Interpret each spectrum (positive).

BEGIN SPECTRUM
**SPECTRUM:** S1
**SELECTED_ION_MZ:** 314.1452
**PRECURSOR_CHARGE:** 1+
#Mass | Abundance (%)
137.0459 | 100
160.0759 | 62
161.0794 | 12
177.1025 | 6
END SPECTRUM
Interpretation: Small ions: 137.0459 C5H5N4O+. Candidate ion formulas, none certain: C12H20N5O5+, score 0.09. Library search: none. Retention 24 s.

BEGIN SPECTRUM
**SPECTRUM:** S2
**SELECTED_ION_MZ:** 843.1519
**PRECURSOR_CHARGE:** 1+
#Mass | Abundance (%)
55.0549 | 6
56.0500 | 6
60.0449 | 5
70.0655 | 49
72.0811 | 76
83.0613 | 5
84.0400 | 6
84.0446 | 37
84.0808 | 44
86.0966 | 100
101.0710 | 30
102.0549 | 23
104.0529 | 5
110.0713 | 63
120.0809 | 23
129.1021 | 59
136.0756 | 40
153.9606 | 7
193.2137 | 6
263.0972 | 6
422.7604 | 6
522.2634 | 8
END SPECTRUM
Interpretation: Small ions: 136.0756 C8H10NO+, 129.1021 C6H13N2O+, 120.0809 C8H10N+, 110.0713 C5H8N3+, 102.0549 C4H8NO2+, 101.0710 C4H9N2O+, 86.0966 C5H12N+, 84.0808 C5H10N+, 84.0446 C4H6NO+, 72.0811 C4H10N+, 70.0655 C4H8N+, 60.0449 C2H6NO+, 56.0500 C3H6N+, 55.0549 C4H7+. Commonly read as 136.0756 (tyrosine immonium), 120.0809 (phenylalanine immonium), 110.0713 (histidine immonium), though other structures fit. No confident formula. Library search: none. Retention 236 s.

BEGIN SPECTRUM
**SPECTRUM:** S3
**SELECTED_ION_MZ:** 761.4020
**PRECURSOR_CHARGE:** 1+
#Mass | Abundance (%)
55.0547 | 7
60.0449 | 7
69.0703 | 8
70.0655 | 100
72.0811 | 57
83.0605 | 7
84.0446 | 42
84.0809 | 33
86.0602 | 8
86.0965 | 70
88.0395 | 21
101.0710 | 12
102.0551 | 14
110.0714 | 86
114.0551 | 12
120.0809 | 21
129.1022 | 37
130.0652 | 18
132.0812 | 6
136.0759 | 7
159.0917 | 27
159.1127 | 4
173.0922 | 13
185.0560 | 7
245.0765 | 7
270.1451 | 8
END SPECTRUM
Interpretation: Small ions: 173.0922 C7H13N2O3+, 159.0917 C10H11N2+, 136.0759 C8H10NO+, 132.0812 C9H10N+, 130.0652 C9H8N+, 129.1022 C6H13N2O+, 120.0809 C8H10N+, 114.0551 C5H8NO2+, 110.0714 C5H8N3+, 102.0551 C4H8NO2+, 101.0710 C4H9N2O+, 88.0395 C3H6NO2+, 86.0965 C5H12N+, 86.0602 C4H8NO+, 84.0809 C5H10N+, 84.0446 C4H6NO+, 83.0605 C4H7N2+, 72.0811 C4H10N+, 70.0655 C4H8N+, 69.0703 C5H9+, 60.0449 C2H6NO+, 55.0547 C4H7+. Commonly read as 159.0917 (tryptophan immonium), 130.0652 (indole methylene), 120.0809 (phenylalanine immonium), though other structures fit. No confident formula. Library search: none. Retention 237 s.

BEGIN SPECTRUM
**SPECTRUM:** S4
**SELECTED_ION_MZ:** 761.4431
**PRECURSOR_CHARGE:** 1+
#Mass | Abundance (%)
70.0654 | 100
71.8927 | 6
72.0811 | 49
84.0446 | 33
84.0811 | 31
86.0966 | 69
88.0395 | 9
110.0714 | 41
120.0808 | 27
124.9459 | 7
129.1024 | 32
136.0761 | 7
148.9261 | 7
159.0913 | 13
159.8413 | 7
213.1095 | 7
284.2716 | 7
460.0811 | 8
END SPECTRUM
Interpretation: Small ions: 159.0913 C10H11N2+, 136.0761 C8H10NO+, 129.1024 C6H13N2O+, 120.0808 C8H10N+, 110.0714 C5H8N3+, 88.0395 C3H6NO2+, 86.0966 C5H12N+, 84.0811 C5H10N+, 84.0446 C4H6NO+, 72.0811 C4H10N+, 70.0654 C4H8N+. Commonly read as 120.0808 (phenylalanine immonium), 110.0714 (histidine immonium), 86.0966 (leucine or isoleucine immonium), though other structures fit. No confident formula. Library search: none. Retention 245 s.

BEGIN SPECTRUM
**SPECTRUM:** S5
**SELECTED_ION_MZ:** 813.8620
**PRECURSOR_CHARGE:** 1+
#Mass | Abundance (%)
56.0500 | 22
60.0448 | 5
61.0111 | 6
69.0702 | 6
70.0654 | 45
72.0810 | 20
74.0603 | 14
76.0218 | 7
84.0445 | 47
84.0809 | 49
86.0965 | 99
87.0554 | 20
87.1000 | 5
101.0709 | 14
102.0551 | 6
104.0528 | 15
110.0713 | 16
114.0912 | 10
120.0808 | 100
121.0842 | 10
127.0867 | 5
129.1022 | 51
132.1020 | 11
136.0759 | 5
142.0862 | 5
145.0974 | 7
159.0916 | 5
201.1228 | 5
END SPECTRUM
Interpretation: Small ions: 159.0916 C10H11N2+, 145.0974 C6H13N2O2+, 132.1020 C6H14NO2+, 129.1022 C6H13N2O+, 120.0808 C8H10N+, 114.0912 C6H12NO+, 110.0713 C5H8N3+, 102.0551 C4H8NO2+, 101.0709 C4H9N2O+, 87.0554 C3H7N2O+, 86.0965 C5H12N+, 84.0809 C5H10N+, 84.0445 C4H6NO+, 74.0603 C3H8NO+, 72.0810 C4H10N+, 70.0654 C4H8N+, 69.0702 C5H9+, 60.0448 C2H6NO+, 56.0500 C3H6N+. Commonly read as 120.0808 (phenylalanine immonium), 110.0713 (histidine immonium), 86.0965 (leucine or isoleucine immonium), though other structures fit. No confident formula. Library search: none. Retention 247 s.

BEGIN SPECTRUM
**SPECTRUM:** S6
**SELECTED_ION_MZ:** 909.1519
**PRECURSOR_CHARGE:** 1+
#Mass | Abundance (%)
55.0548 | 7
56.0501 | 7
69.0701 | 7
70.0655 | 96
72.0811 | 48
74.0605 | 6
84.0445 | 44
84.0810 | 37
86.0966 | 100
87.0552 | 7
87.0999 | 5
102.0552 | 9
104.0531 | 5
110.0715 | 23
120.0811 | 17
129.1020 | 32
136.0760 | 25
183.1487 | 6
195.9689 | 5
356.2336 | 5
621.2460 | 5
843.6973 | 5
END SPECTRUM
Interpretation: Small ions: 136.0760 C8H10NO+, 120.0811 C8H10N+, 110.0715 C5H8N3+, 102.0552 C4H8NO2+, 87.0552 C3H7N2O+, 86.0966 C5H12N+, 84.0810 C5H10N+, 84.0445 C4H6NO+, 74.0605 C3H8NO+, 72.0811 C4H10N+, 70.0655 C4H8N+, 69.0701 C5H9+, 56.0501 C3H6N+, 55.0548 C4H7+. Commonly read as 136.0760 (tyrosine immonium), 120.0811 (phenylalanine immonium), 110.0715 (histidine immonium), though other structures fit. No confident formula. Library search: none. Retention 252 s.

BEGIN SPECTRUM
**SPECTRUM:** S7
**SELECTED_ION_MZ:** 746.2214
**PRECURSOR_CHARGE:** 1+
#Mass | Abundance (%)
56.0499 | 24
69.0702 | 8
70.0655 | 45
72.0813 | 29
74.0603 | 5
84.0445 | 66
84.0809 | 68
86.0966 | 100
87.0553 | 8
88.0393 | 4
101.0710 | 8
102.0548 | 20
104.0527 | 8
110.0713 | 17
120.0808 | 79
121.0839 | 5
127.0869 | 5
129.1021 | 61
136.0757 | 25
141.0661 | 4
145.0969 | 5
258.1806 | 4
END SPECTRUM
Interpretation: Candidate ion formulas, none certain: C25H40N5O21+, score 0.56. Top candidate: [M+H]+ of C25H39N5O21. Assuming C25H40N5O21+: main product ions: 258.1806 C12H24N3O3+, 145.0969 C6H13N2O2+, 141.0661 C6H9N2O2+, 136.0757 C8H10NO+, 129.1021 C6H13N2O+, 127.0869 C6H11N2O+, 120.0808 C8H10N+, 110.0713 C5H8N3+, 102.0548 C4H8NO2+, 101.0710 C4H9N2O+, 88.0393 C3H6NO2+, 87.0553 C3H7N2O+, 86.0966 C5H12N+, 84.0809 C5H10N+, 84.0445 C4H6NO+, 74.0603 C3H8NO+, 72.0813 C4H10N+, 70.0655 C4H8N+, 69.0702 C5H9+, 56.0499 C3H6N+. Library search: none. Retention 252 s.

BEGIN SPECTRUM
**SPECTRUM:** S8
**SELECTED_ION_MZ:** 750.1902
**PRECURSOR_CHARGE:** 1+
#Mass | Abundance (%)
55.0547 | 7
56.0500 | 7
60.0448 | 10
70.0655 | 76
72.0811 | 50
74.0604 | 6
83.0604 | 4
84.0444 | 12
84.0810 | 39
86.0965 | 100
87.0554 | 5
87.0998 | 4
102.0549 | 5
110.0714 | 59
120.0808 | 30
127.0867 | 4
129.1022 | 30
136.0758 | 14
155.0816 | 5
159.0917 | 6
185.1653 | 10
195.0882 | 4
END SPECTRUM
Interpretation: Small ions: 159.0917 C10H11N2+, 155.0816 C7H11N2O2+, 136.0758 C8H10NO+, 129.1022 C6H13N2O+, 120.0808 C8H10N+, 110.0714 C5H8N3+, 102.0549 C4H8NO2+, 87.0554 C3H7N2O+, 86.0965 C5H12N+, 84.0810 C5H10N+, 84.0444 C4H6NO+, 74.0604 C3H8NO+, 72.0811 C4H10N+, 70.0655 C4H8N+, 60.0448 C2H6NO+, 56.0500 C3H6N+, 55.0547 C4H7+. Commonly read as 120.0808 (phenylalanine immonium), 110.0714 (histidine immonium), 86.0965 (leucine or isoleucine immonium), though other structures fit. No confident formula. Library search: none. Retention 265 s.

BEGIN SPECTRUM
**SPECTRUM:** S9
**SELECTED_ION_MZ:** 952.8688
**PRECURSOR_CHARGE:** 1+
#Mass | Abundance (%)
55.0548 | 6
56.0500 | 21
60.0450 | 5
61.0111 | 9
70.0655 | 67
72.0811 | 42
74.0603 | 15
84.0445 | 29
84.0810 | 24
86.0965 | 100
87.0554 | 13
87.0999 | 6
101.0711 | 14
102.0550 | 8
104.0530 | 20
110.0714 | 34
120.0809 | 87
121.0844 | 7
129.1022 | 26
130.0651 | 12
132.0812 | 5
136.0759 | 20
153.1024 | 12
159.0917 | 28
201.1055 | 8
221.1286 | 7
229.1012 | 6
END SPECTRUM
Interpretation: Small ions: 159.0917 C10H11N2+, 153.1024 C8H13N2O+, 136.0759 C8H10NO+, 132.0812 C9H10N+, 130.0651 C9H8N+, 129.1022 C6H13N2O+, 120.0809 C8H10N+, 110.0714 C5H8N3+, 102.0550 C4H8NO2+, 101.0711 C4H9N2O+, 87.0554 C3H7N2O+, 86.0965 C5H12N+, 84.0810 C5H10N+, 84.0445 C4H6NO+, 74.0603 C3H8NO+, 72.0811 C4H10N+, 70.0655 C4H8N+, 56.0500 C3H6N+, 55.0548 C4H7+. Commonly read as 159.0917 (tryptophan immonium), 136.0759 (tyrosine immonium), 120.0809 (phenylalanine immonium), though other structures fit. No confident formula. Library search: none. Retention 268 s.

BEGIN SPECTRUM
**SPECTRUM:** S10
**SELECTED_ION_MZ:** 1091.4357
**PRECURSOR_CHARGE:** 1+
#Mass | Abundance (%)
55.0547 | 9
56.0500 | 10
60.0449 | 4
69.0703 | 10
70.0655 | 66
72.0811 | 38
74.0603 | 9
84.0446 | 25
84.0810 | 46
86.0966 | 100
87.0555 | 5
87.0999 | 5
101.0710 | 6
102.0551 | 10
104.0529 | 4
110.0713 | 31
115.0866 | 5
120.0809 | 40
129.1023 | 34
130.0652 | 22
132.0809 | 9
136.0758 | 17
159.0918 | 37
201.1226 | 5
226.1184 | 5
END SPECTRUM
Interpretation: Small ions: 159.0918 C10H11N2+, 136.0758 C8H10NO+, 132.0809 C9H10N+, 130.0652 C9H8N+, 129.1023 C6H13N2O+, 120.0809 C8H10N+, 115.0866 C5H11N2O+, 110.0713 C5H8N3+, 102.0551 C4H8NO2+, 101.0710 C4H9N2O+, 86.0966 C5H12N+, 84.0810 C5H10N+, 84.0446 C4H6NO+, 74.0603 C3H8NO+, 72.0811 C4H10N+, 70.0655 C4H8N+, 69.0703 C5H9+, 56.0500 C3H6N+, 55.0547 C4H7+. Commonly read as 159.0918 (tryptophan immonium), 136.0758 (tyrosine immonium), 130.0652 (indole methylene), though other structures fit. No confident formula. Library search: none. Retention 269 s.

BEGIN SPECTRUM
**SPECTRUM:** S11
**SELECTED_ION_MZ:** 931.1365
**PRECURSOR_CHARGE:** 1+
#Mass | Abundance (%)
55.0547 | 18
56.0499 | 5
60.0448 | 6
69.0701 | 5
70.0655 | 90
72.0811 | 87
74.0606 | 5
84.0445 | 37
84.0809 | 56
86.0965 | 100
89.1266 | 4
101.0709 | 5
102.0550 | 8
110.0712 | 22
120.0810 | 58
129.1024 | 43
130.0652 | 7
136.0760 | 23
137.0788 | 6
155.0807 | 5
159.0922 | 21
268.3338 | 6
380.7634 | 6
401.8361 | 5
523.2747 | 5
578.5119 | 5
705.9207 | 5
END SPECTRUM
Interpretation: Small ions: 159.0922 C10H11N2+, 136.0760 C8H10NO+, 130.0652 C9H8N+, 129.1024 C6H13N2O+, 120.0810 C8H10N+, 110.0712 C5H8N3+, 102.0550 C4H8NO2+, 101.0709 C4H9N2O+, 86.0965 C5H12N+, 84.0809 C5H10N+, 84.0445 C4H6NO+, 72.0811 C4H10N+, 70.0655 C4H8N+, 69.0701 C5H9+, 60.0448 C2H6NO+, 56.0499 C3H6N+, 55.0547 C4H7+. Commonly read as 159.0922 (tryptophan immonium), 136.0760 (tyrosine immonium), 120.0810 (phenylalanine immonium), though other structures fit. No confident formula. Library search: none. Retention 287 s.

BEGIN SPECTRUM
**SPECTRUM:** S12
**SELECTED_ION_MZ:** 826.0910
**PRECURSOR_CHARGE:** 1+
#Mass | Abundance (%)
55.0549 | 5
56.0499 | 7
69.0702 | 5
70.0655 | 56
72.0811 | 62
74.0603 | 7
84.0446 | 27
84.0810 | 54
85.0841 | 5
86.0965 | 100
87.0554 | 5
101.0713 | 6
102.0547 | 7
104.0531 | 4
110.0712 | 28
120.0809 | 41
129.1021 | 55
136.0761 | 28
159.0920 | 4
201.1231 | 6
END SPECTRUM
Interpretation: Small ions: 136.0761 C8H10NO+, 120.0809 C8H10N+, 110.0712 C5H8N3+, 102.0547 C4H8NO2+, 101.0713 C4H9N2O+, 87.0554 C3H7N2O+, 86.0965 C5H12N+, 84.0810 C5H10N+, 84.0446 C4H6NO+, 74.0603 C3H8NO+, 72.0811 C4H10N+, 70.0655 C4H8N+, 56.0499 C3H6N+, 55.0549 C4H7+. Commonly read as 136.0761 (tyrosine immonium), 120.0809 (phenylalanine immonium), 110.0712 (histidine immonium), though other structures fit. No confident formula. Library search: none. Retention 304 s.

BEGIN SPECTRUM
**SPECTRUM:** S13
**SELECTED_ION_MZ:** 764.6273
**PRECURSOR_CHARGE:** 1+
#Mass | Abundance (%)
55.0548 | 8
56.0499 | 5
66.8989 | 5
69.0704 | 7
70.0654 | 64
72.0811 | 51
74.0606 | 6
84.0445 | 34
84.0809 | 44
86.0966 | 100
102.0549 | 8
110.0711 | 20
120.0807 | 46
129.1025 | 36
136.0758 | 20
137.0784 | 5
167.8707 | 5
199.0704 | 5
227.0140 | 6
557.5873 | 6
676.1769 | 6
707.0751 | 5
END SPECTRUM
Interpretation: Small ions: 136.0758 C8H10NO+, 129.1025 C6H13N2O+, 120.0807 C8H10N+, 110.0711 C5H8N3+, 102.0549 C4H8NO2+, 86.0966 C5H12N+, 84.0809 C5H10N+, 84.0445 C4H6NO+, 74.0606 C3H8NO+, 72.0811 C4H10N+, 70.0654 C4H8N+, 69.0704 C5H9+, 56.0499 C3H6N+, 55.0548 C4H7+. Commonly read as 136.0758 (tyrosine immonium), 120.0807 (phenylalanine immonium), 110.0711 (histidine immonium), though other structures fit. No confident formula. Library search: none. Retention 308 s.

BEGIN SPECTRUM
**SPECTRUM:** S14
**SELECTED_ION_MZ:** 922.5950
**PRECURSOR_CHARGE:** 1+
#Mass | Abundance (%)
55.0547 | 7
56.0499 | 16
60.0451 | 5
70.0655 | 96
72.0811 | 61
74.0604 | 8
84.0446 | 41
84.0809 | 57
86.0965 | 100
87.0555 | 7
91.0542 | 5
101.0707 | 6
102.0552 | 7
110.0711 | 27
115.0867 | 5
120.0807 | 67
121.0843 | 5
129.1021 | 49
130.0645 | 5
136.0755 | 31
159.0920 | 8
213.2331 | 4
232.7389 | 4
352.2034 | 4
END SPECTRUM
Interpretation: Small ions: 159.0920 C10H11N2+, 129.1021 C6H13N2O+, 120.0807 C8H10N+, 110.0711 C5H8N3+, 102.0552 C4H8NO2+, 101.0707 C4H9N2O+, 87.0555 C3H7N2O+, 86.0965 C5H12N+, 84.0809 C5H10N+, 84.0446 C4H6NO+, 74.0604 C3H8NO+, 72.0811 C4H10N+, 70.0655 C4H8N+, 60.0451 C2H6NO+, 56.0499 C3H6N+, 55.0547 C4H7+. Commonly read as 120.0807 (phenylalanine immonium), 110.0711 (histidine immonium), 86.0965 (leucine or isoleucine immonium), though other structures fit. No confident formula. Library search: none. Retention 310 s.

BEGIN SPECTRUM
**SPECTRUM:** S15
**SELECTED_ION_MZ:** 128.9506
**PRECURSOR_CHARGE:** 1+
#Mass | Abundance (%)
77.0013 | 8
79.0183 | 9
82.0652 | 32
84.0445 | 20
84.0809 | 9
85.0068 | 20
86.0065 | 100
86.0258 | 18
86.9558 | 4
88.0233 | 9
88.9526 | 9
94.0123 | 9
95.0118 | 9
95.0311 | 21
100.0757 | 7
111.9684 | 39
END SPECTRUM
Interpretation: No confident formula. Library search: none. Retention 312 s.

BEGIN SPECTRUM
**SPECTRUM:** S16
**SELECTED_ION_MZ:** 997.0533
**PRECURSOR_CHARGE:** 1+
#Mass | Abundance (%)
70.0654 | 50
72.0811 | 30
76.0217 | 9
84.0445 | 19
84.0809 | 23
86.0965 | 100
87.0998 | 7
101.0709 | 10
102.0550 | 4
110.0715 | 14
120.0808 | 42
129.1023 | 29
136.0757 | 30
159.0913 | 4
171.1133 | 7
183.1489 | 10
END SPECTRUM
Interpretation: Small ions: 171.1133 C8H15N2O2+, 136.0757 C8H10NO+, 129.1023 C6H13N2O+, 120.0808 C8H10N+, 110.0715 C5H8N3+, 101.0709 C4H9N2O+, 86.0965 C5H12N+, 84.0809 C5H10N+, 84.0445 C4H6NO+, 72.0811 C4H10N+, 70.0654 C4H8N+. Commonly read as 136.0757 (tyrosine immonium), 120.0808 (phenylalanine immonium), 86.0965 (leucine or isoleucine immonium), though other structures fit. No confident formula. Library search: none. Retention 326 s.

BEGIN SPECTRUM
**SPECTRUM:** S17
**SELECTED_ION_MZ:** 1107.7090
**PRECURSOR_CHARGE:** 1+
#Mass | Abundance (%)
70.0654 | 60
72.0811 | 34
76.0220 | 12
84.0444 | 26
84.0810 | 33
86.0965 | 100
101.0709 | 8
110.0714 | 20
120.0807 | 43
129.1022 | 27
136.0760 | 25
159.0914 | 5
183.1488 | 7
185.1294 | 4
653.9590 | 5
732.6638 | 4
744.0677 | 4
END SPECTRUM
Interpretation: Small ions: 136.0760 C8H10NO+, 129.1022 C6H13N2O+, 120.0807 C8H10N+, 110.0714 C5H8N3+, 101.0709 C4H9N2O+, 86.0965 C5H12N+, 84.0810 C5H10N+, 84.0444 C4H6NO+, 72.0811 C4H10N+, 70.0654 C4H8N+. Commonly read as 136.0760 (tyrosine immonium), 120.0807 (phenylalanine immonium), 110.0714 (histidine immonium), though other structures fit. No confident formula. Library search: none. Retention 329 s.
